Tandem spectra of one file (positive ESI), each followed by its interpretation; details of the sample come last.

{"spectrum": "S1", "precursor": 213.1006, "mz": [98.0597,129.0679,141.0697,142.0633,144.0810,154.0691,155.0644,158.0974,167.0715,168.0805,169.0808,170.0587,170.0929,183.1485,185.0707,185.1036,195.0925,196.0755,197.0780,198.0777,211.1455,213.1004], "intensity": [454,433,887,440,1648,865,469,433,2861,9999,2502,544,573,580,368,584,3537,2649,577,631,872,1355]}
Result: Small ions: 144.0810 C10H10N+, 141.0697 C11H9+. Retention time: 362 s.

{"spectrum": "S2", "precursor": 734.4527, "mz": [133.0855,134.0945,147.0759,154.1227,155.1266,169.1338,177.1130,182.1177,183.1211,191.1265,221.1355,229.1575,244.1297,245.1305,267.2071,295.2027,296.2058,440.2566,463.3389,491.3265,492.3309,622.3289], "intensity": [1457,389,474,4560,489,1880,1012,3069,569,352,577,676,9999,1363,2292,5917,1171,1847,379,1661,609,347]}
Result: Small ions: 169.1338 C9H17N2O+, 154.1227 C9H16NO+, 133.0855 C6H13O3+. Retention time: 398 s.

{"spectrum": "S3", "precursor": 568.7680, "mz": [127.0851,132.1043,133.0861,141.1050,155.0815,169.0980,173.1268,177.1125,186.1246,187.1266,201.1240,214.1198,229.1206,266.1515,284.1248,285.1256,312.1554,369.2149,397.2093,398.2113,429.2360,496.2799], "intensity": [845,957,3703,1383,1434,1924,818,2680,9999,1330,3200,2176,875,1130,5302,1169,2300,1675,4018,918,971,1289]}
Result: Small ions: 155.0815 C7H11N2O2+, 133.0861 C6H13O3+. Often a marker: 133.0861 (polyethylene glycol unit); isomers are possible. Retention time: 398 s.

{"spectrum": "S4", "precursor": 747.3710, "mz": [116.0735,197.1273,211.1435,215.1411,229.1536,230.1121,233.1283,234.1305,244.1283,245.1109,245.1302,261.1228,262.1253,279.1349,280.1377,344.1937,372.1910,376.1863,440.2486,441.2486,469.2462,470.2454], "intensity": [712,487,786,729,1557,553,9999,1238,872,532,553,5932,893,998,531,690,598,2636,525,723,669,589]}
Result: C39H51N6O9+; most likely C39H50N6O9 as [M+H]+. No structure assigned. Likely class: Polypeptides. A better scan would help confirm this. Retention time: 373 s.
Peak assignments: m/z 440.2486 C20H34N5O6+; m/z 376.1863 C19H26N3O5+; m/z 372.1910 C20H26N3O4+; m/z 280.1377 C11H22NO7+; m/z 279.1349 C15H15N6+; m/z 261.1228 C14H17N2O3+; m/z 244.1283 C10H18N3O4+; m/z 233.1283 C13H17N2O2+; m/z 230.1121 C9H16N3O4+; m/z 229.1536 C11H21N2O3+; m/z 211.1435 C11H19N2O2+; m/z 197.1273 C10H17N2O2+

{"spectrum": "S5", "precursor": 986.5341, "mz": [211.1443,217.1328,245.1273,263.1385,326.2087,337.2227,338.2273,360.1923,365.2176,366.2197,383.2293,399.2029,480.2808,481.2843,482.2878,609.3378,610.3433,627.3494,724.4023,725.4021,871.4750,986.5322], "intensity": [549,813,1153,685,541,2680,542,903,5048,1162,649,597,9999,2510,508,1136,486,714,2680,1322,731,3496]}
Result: [M+H]+ of C51H71N9O11; a weak lead is CCC(C)C(NC(=O)C1CCCN1C(=O)CNC(=O)C1CCCN1C(=O)C(Cc1ccccc1)NC(=O)C1CCCN1C(=O)C(Cc1ccc(O)cc1)NC(=O)C(N)C(C)C)C(=O)N1CCCC1C(=O)O or something close to it. Likely class: Carboxylic acids and derivatives. Retention time: 308 s.
Ranked candidates for C51H71N9O11 [M+H]+: CCC(C)C(NC(=O)C1CCCN1C(=O)CNC(=O)C1CCCN1C(=O)C(Cc1ccccc1)NC(=O)C1CCCN1C(=O)C(Cc1ccc(O)cc1)NC(=O)C(N)C(C)C)C(=O)N1CCCC1C(=O)O (0.53); CC(C)CC(NC(=O)C1CCCN1C(=O)CNC(=O)C1CCCN1C(=O)C(Cc1ccccc1)NC(=O)C1CCCN1C(=O)C(Cc1ccc(O)cc1)NC(=O)C(N)C(C)C)C(=O)N1CCCC1C(=O)O (in silico) (0.03); none of these (0.44)
Peak assignments: m/z 986.5322 precursor; m/z 326.2087 C17H24N7+; m/z 263.1385 C14H19N2O3+; m/z 245.1273 C14H17N2O2+; m/z 217.1328 C13H17N2O+; m/z 211.1443 C11H19N2O2+

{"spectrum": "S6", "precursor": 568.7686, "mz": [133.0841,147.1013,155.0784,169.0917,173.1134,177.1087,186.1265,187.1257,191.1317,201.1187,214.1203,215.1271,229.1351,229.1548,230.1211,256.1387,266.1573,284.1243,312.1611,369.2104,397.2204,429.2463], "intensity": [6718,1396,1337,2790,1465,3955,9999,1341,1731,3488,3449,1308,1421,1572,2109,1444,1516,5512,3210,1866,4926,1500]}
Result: Small ions: 147.1013 C7H15O3+. Retention time: 397 s.

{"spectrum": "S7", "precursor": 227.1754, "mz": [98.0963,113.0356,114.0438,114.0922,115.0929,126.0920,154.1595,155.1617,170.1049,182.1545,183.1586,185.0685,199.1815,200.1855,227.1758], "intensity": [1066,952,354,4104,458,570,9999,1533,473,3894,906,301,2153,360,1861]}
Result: Tentative composition C12H23N2O2+. A better scan would help confirm this. Retention time: 347 s.
Ranked candidates for C12H22N2O2 [M+H]+: Cyclo(L-leucyl-leucyl), CC(C)CC1NC(=O)C(CC(C)C)NC1=O (0.12); 4-methyl-2-(4-methyl-2-oxopiperidin-1-yl)pentanamide, CC(C)CC(C(N)=O)N1CCC(C)CC1=O (0.03); Cyclo-(Leu-Ile), CCC(C)C1N=C(O)C(CC(C)C)N=C1O (0.03); none of these (0.82)
Peak assignments: m/z 227.1758 precursor; m/z 182.1545 C11H20NO+; m/z 154.1595 C10H20N+; m/z 126.0920 C7H12NO+; m/z 98.0963 C6H12N+

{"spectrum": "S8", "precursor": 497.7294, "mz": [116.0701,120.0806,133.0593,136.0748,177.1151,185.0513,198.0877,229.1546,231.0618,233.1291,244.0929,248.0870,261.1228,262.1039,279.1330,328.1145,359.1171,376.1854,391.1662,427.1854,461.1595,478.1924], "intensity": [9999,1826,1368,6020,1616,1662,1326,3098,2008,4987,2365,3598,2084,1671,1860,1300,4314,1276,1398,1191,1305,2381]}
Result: Small ions: 120.0806 C8H10N+, 116.0701 C5H10NO2+. Often a marker: 120.0806 (phenylalanine immonium); isomers are possible. Retention time: 372 s.

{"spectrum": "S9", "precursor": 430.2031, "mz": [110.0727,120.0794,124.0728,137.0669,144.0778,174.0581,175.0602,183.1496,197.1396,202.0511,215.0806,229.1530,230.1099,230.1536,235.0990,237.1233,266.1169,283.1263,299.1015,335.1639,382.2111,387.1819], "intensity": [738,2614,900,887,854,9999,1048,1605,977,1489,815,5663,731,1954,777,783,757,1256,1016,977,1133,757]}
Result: Not annotated. Retention time: 376 s.

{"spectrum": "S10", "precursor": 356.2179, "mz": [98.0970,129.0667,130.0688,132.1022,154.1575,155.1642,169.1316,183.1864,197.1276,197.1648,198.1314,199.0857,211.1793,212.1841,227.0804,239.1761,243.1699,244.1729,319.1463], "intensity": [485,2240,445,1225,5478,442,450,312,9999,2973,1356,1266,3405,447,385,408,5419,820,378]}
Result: C17H30N3O5+; most likely C17H29N3O5 as [M+H]+. No structure assigned. A better scan would help confirm this. Retention time: 334 s.
Peak assignments: m/z 243.1699 C12H23N2O3+; m/z 211.1793 C12H23N2O+; m/z 197.1648 C11H21N2O+; m/z 197.1276 C10H17N2O2+; m/z 132.1022 C6H14NO2+; m/z 98.0970 C6H12N+

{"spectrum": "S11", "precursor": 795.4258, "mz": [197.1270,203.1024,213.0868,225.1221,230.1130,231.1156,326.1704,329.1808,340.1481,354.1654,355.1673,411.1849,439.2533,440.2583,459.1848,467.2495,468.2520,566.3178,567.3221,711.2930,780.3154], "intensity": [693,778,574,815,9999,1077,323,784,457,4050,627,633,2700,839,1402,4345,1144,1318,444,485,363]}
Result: C36H59N8O12+; most likely C36H58N8O12 as [M+H]+. No structure assigned. Retention time: 347 s.
Ranked candidates for C36H58N8O12 [M+H]+: CCC(C)C(NC(=O)C(CCC(=O)O)NC(=O)C(CC(C)C)NC(=O)C1CCC(=O)N1)C(=O)NC(C(=O)N1CCCC1C(=O)NC(CC(N)=O)C(=O)O)C(C)C (in silico) (0.08); CCC(C)C(NC(=O)C1CCC(=O)N1)C(=O)NC(CCC(=O)O)C(=O)NC(C(=O)NC(C(=O)N1CCCC1C(=O)NC(CC(N)=O)C(=O)O)C(C)C)C(C)CC (in silico) (0.03); none of these (0.89)
Peak assignments: m/z 230.1130 C9H16N3O4+; m/z 225.1221 C11H17N2O3+; m/z 213.0868 C9H13N2O4+; m/z 203.1024 C8H15N2O4+

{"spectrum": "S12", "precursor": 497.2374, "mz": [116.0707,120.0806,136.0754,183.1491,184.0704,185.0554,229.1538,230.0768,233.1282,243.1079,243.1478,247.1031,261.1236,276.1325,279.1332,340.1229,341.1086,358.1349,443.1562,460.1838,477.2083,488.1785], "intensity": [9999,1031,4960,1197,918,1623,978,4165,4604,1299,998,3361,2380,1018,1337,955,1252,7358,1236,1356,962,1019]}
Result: Small ions: 136.0754 C8H10NO+, 120.0806 C8H10N+, 116.0707 C5H10NO2+. Often a marker: 136.0754 (tyrosine immonium); isomers are possible. Retention time: 311 s.

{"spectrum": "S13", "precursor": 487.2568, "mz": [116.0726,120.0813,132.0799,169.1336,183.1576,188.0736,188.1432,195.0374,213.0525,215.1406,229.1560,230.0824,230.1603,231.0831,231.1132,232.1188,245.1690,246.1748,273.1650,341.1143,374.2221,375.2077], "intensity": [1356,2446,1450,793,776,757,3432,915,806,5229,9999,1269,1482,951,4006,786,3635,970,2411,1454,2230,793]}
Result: C25H35N4O6+; most likely C25H34N4O6 as [M+H]+. No structure assigned. Retention time: 357 s.
Peak assignments: m/z 374.2221 C24H28N3O+; m/z 231.1132 C13H15N2O2+; m/z 230.0824 C16H10N2+•; m/z 229.1560 C14H19N3+•; m/z 215.1406 C13H17N3+•; m/z 188.1432 C13H18N+; m/z 169.1336 C9H17N2O+; m/z 132.0799 C9H10N+; m/z 120.0813 C8H10N+

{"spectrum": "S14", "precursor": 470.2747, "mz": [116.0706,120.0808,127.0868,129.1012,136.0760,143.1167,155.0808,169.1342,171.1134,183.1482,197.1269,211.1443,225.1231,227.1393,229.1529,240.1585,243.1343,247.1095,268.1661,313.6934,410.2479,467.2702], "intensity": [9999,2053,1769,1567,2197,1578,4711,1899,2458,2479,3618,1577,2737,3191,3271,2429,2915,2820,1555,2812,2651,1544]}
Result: Small ions: 136.0760 C8H10NO+, 127.0868 C6H11N2O+, 120.0808 C8H10N+, 116.0706 C5H10NO2+. Often a marker: 136.0760 (tyrosine immonium), 120.0808 (phenylalanine immonium); isomers are possible. Retention time: 270 s.

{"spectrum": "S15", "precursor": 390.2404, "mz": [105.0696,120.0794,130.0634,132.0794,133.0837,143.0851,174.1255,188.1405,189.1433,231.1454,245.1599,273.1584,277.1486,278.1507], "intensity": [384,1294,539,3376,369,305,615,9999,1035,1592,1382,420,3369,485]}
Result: Tentative composition C21H32N3O4+. Retention time: 396 s.
Peak assignments: m/z 273.1584 C16H21N2O2+

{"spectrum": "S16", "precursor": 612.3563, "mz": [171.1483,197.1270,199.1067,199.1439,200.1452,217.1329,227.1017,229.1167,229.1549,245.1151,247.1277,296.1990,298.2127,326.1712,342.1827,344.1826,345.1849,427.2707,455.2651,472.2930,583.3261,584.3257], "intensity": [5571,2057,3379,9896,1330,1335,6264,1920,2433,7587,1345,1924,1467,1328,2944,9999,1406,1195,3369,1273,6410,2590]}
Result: Neutral losses: C2H4 to 584.3257. Retention time: 313 s.

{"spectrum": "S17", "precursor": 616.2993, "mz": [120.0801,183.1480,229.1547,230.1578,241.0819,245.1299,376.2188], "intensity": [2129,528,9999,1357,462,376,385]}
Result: C30H42N5O9+; most likely C30H41N5O9 as [M+H]+. No structure assigned. Retention time: 354 s.
Ranked candidates for C30H41N5O9 [M+H]+: CCC(C)C(NC(=O)C1CCCN1C(=O)C(Cc1ccccc1)NC(=O)C(CCC(=O)O)NC(=O)C1CCC(=O)N1)C(=O)O (in silico) (0.07); CC(C)CC(NC(=O)C1CCCN1C(=O)C(Cc1ccccc1)NC(=O)C(CCC(=O)O)NC(=O)C1CCC(=O)N1)C(=O)O (in silico) (0.04); none of these (0.89)
Peak assignments: m/z 241.0819 C10H13N2O5+; m/z 229.1547 C11H21N2O3+; m/z 183.1480 C10H19N2O+; m/z 120.0801 C8H10N+

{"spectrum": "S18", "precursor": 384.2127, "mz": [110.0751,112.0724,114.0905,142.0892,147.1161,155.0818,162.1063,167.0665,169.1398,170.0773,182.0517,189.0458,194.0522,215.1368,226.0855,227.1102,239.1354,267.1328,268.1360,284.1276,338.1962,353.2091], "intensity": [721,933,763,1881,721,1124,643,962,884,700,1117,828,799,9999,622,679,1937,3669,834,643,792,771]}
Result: Tentative composition C18H30N3O6+. A better scan would help confirm this. Retention time: 385 s.

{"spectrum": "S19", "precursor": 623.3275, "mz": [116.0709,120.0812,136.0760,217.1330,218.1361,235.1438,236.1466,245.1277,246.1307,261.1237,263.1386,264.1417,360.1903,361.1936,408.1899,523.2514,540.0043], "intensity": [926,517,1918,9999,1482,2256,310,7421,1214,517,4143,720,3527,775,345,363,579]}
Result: Small ions: 136.0760 C8H10NO+, 120.0812 C8H10N+, 116.0709 C5H10NO2+. Often a marker: 136.0760 (tyrosine immonium); isomers are possible. Retention time: 288 s.

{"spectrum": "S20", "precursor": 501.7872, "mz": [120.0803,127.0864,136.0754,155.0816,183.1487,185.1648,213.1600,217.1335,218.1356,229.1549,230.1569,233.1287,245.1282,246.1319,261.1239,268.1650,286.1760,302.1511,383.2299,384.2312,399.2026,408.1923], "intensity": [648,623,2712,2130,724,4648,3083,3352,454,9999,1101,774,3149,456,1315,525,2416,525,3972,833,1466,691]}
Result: Small ions: 155.0816 C7H11N2O2+, 136.0754 C8H10NO+, 127.0864 C6H11N2O+, 120.0803 C8H10N+. Often a marker: 136.0754 (tyrosine immonium); isomers are possible. Retention time: 312 s.

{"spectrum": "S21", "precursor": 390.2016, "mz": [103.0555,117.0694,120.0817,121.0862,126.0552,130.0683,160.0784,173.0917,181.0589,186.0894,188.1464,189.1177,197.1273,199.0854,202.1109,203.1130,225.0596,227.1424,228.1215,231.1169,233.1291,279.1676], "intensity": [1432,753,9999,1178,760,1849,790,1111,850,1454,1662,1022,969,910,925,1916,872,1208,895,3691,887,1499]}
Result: Tentative composition C20H28N3O5+. Retention time: 361 s.

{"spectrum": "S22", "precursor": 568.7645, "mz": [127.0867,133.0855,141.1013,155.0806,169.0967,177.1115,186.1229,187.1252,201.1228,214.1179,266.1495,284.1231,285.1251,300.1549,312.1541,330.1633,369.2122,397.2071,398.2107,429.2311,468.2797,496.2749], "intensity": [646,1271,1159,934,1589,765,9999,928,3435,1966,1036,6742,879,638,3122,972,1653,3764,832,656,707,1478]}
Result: Small ions: 169.0967 C8H13N2O2+, 133.0855 C6H13O3+, 127.0867 C6H11N2O+. Retention time: 406 s.

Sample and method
Organism or sample type: Staphylococcus aureus
Mass spectrometer: maXis
Preparation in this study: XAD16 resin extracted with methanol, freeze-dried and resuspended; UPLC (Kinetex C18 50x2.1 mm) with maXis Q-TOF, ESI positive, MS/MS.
Treatment: monoculture
Material: culture XAD16 extract
Medium: BHI with XAD16
Method: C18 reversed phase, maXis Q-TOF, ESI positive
Setting: anaerobic
Extract: methanol-water (4:1)
Strain: JE2
Dataset: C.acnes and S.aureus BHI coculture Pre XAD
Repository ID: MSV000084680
